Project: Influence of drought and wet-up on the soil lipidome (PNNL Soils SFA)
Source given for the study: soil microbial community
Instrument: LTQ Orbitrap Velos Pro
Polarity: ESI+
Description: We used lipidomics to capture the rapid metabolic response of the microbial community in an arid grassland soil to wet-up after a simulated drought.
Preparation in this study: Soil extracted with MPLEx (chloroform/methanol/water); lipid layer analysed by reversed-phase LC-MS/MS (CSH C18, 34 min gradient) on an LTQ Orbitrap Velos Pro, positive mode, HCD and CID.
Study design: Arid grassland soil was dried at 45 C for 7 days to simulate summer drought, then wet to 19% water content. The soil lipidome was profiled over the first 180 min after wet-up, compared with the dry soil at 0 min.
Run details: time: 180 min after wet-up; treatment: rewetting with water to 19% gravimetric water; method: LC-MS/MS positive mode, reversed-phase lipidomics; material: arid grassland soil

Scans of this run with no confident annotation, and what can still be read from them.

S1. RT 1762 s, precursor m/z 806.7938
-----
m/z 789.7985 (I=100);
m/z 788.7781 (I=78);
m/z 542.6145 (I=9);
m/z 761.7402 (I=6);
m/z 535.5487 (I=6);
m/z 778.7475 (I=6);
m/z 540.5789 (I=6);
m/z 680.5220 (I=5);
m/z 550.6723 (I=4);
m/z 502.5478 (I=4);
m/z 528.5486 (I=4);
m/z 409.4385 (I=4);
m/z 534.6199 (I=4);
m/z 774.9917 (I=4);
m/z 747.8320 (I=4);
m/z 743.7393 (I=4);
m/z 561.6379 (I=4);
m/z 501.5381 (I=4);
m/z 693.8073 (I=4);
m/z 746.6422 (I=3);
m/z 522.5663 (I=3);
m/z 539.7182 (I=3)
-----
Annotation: Ion formula probably C52H104NO4+.

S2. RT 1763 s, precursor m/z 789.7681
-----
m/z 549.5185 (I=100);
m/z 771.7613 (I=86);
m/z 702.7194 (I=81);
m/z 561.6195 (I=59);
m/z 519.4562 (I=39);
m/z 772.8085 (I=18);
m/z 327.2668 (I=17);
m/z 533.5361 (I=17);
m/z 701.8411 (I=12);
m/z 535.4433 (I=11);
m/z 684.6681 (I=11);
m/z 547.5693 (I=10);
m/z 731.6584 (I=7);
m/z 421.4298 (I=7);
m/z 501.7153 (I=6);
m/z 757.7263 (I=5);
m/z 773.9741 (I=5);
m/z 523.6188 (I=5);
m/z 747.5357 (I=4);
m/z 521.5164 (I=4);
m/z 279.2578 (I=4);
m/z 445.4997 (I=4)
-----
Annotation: Ion formula probably C52H101O4+. Another ion of the same compound would help confirm this.

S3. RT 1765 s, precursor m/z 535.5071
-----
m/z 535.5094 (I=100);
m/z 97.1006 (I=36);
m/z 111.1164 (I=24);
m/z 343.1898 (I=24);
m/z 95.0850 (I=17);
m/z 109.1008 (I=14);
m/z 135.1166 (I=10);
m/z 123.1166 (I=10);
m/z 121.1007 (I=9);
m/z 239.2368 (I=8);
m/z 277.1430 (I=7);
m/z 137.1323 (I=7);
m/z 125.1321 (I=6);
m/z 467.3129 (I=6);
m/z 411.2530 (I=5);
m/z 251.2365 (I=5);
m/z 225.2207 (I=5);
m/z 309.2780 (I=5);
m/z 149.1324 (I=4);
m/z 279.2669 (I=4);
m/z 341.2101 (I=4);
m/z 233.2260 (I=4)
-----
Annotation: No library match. Formula: undetermined. Low-mass fragments fit 149.1324 C11H17+, 137.1323 C10H17+, 135.1166 C10H15+, 125.1321 C9H17+, 123.1166 C9H15+, 121.1007 C9H13+, 111.1164 C8H15+, 109.1008 C8H13+, 97.1006 C7H13+, 95.0850 C7H11+.

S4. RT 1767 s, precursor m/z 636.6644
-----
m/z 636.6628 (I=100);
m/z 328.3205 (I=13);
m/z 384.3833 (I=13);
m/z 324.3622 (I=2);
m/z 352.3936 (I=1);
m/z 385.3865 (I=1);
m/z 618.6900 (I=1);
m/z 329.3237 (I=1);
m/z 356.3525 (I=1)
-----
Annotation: Ion formula probably C42H86NO2+. Estimated probability 0.87.
Peaks:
- m/z 636.6628 C42H86NO2+ precursor
- m/z 384.3833 C24H50NO2+
- m/z 356.3525 C22H46NO2+
- m/z 352.3936 C24H50N+
- m/z 328.3205 C20H42NO2+
- m/z 324.3622 C22H46N+

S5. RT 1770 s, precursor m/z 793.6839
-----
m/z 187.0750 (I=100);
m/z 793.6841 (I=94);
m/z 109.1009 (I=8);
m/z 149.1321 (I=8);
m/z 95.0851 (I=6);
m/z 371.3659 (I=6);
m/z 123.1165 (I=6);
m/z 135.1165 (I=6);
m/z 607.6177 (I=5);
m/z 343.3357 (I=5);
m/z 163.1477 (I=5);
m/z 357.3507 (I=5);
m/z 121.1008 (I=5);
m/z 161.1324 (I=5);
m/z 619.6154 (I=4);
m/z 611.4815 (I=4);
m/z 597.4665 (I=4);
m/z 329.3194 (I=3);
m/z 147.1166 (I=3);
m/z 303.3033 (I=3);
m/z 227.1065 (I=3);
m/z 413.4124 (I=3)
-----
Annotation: C56H89O2+; most likely C56H88O2 as [M+H]+. No structure assigned. Likely class: Prenol lipids. Estimated probability 0.86.
Peaks:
- m/z 793.6841 C56H89O2+ precursor
- m/z 619.6154 C45H79+ (C11H10O2 lost)
- m/z 607.6177 C44H79+ (C12H10O2 lost)
- m/z 371.3659 C27H47+
- m/z 357.3507 C26H45+
- m/z 343.3357 C25H43+
- m/z 187.0750 C12H11O2+
- m/z 163.1477 C12H19+
- m/z 161.1324 C12H17+
- m/z 149.1321 C11H17+
- m/z 135.1165 C10H15+
- m/z 123.1165 C9H15+
- m/z 121.1008 C9H13+
- m/z 109.1009 C8H13+
- m/z 95.0851 C7H11+

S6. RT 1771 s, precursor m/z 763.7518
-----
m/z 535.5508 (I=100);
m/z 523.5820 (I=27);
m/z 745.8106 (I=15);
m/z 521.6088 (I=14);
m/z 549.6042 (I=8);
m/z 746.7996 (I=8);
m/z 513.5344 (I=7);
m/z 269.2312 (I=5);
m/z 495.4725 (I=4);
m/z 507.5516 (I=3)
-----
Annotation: Ion formula probably C50H99O4+. A better scan would help confirm this. Some main peaks are unassigned, so the spectrum may be mixed.

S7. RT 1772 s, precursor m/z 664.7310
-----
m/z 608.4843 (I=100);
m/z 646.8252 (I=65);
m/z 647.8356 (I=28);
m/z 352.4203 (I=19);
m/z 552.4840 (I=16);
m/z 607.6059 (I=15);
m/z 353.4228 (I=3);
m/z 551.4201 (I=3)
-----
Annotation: Likely inorganic or metal-containing ion. A better scan would help confirm this. Estimated probability 0.78.

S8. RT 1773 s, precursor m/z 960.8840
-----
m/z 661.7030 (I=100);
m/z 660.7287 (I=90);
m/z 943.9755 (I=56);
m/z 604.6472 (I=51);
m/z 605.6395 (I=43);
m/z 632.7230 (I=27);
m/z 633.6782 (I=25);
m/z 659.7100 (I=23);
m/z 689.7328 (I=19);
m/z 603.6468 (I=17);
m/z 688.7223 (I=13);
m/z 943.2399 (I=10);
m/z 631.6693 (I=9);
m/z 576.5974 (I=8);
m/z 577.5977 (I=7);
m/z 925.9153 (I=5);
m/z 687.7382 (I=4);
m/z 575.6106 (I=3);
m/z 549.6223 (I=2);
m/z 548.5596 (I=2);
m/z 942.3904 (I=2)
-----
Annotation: Ion formula C61H116NO6+; adduct and structure open. What was isolated is the M+2 isotope of that ion.
